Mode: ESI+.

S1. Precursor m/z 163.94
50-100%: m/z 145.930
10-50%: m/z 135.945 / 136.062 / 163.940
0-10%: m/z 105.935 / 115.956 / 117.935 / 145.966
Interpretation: Reads as inorganic or metal-containing ion. Retention time: 8.0 min.

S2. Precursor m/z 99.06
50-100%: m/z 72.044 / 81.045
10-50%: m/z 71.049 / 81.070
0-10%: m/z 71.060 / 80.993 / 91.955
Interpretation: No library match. Formula: undetermined. Retention time: 8.1 min.

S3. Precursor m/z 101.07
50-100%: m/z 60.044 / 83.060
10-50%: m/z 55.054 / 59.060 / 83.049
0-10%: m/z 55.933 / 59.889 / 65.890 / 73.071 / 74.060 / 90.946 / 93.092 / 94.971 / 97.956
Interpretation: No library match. Formula: undetermined. Retention time: 8.1 min.

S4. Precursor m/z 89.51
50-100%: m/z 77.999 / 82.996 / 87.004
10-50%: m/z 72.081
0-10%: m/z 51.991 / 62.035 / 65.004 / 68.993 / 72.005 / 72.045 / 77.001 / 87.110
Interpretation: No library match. Formula: undetermined. Retention time: 8.1 min.

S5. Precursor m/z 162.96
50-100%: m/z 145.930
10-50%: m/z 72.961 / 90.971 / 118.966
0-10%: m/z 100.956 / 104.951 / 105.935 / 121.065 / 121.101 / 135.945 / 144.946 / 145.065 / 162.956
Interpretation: Reads as inorganic or metal-containing ion. Retention time: 8.3 min.

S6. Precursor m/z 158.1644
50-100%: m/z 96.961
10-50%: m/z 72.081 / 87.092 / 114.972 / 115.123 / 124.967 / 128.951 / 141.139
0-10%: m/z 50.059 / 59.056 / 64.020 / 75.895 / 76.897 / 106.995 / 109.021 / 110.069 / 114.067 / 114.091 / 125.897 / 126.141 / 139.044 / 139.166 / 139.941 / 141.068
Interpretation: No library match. Formula: undetermined. Retention time: 8.5 min.

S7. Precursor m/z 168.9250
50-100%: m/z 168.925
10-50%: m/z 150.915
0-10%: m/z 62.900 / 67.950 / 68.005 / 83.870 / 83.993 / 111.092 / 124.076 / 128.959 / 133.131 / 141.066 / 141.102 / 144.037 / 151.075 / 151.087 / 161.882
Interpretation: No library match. Formula: undetermined. Retention time: 8.6 min.

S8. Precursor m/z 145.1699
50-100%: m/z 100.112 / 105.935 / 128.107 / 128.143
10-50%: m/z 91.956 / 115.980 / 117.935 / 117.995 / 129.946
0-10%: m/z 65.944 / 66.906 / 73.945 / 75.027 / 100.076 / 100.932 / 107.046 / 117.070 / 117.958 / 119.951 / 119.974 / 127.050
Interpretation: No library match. Formula: undetermined. Retention time: 8.6 min.

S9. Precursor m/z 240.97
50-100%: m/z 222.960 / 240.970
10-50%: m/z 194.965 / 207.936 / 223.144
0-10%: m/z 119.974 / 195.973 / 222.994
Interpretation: Reads as inorganic or metal-containing ion. Retention time: 8.7 min.

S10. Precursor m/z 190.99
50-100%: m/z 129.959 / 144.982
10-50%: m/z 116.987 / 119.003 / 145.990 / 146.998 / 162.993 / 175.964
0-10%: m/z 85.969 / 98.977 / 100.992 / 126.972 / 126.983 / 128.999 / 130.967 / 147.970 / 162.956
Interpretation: Reads as inorganic or metal-containing ion. Retention time: 9.0 min.

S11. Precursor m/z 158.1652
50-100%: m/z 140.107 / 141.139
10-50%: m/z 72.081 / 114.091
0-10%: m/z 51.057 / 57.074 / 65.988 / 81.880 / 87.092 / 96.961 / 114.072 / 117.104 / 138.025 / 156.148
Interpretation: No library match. Formula: undetermined. Retention time: 9.4 min.

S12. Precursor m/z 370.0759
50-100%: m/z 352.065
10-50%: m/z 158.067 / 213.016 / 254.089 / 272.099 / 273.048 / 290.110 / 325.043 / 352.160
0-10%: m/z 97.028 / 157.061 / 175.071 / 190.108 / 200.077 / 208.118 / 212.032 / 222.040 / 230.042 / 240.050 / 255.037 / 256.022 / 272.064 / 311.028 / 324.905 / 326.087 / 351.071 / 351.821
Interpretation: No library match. Formula: undetermined. Retention time: 9.6 min.

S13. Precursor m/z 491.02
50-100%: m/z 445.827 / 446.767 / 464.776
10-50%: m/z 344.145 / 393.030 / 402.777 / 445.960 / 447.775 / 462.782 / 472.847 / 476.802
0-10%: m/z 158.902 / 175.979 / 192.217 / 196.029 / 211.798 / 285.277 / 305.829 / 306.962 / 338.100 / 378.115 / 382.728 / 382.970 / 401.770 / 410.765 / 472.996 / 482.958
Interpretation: Reads as inorganic or metal-containing ion. Retention time: 9.7 min.

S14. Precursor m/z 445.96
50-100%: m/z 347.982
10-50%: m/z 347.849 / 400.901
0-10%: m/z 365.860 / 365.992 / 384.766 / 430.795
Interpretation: Reads as inorganic or metal-containing ion. Retention time: 9.7 min.

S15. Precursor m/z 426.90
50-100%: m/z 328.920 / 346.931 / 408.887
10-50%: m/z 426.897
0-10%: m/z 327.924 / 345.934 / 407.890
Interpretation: Reads as inorganic or metal-containing ion. Retention time: 9.8 min.

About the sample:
Source given for the study: environmental samples
MS platform: LTQ Orbitrap Velos Pro
Study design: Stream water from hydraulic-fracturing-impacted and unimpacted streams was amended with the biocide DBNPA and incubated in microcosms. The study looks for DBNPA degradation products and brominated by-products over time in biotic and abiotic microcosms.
Sample metadata: time: day 14; treatment: DBNPA biocide; material: stream water; setting: West Elk stream; health: hydraulic fracturing unimpacted; microcosm type: biotic
Project: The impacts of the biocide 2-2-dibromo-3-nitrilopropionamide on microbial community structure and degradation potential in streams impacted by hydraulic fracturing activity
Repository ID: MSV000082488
